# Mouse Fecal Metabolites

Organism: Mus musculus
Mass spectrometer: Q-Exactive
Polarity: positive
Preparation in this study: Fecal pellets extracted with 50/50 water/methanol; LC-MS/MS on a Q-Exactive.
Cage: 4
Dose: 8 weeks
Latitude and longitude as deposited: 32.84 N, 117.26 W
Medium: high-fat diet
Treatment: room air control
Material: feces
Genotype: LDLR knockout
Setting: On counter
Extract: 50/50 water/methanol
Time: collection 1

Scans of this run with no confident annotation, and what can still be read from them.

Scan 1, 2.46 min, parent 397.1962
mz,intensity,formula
70.0654,631,C4H8N+
72.0811,436,C4H10N+
84.0809,242,C5H10N+
86.0965,999,C5H12N+
110.0714,129,
116.0707,184,C5H10NO2+
120.0809,257,C8H10N+
128.0708,115,C6H10NO2+
129.1023,95,C6H13N2O+
130.0866,85,C6H12NO2+
136.0760,86,C8H10NO+
143.1181,114,C7H15N2O+
150.0914,397,C9H12NO+
152.1071,103,C9H14NO+
186.1126,277,C9H16NO3+
229.1546,463,C11H21N2O3+
343.1651,552,C19H23N2O4+ (3 H2O lost)
344.1684,133,
-> C19H29N2O7+; most likely C19H28N2O7 as [M+H]+. No structure assigned. Confidence 0.89.

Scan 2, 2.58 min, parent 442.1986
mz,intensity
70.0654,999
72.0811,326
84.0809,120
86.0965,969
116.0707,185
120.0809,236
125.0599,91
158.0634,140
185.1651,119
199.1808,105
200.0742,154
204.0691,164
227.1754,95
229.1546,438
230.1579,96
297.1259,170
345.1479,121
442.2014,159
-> Low-mass fragments fit 120.0809 C8H10N+, 116.0707 C5H10NO2+, 86.0965 C5H12N+, 84.0809 C5H10N+, 72.0811 C4H10N+, 70.0654 C4H8N+. Formula: undetermined. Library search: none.

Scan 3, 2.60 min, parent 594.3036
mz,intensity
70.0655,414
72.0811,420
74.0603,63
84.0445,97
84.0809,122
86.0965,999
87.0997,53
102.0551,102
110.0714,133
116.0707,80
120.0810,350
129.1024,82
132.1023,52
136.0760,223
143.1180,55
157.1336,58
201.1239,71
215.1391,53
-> Low-mass fragments fit 120.0810 C8H10N+, 116.0707 C5H10NO2+, 102.0551 C4H8NO2+, 86.0965 C5H12N+, 84.0809 C5H10N+, 84.0445 C4H6NO+, 74.0603 C3H8NO+, 72.0811 C4H10N+, 70.0655 C4H8N+. Formula: undetermined. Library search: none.
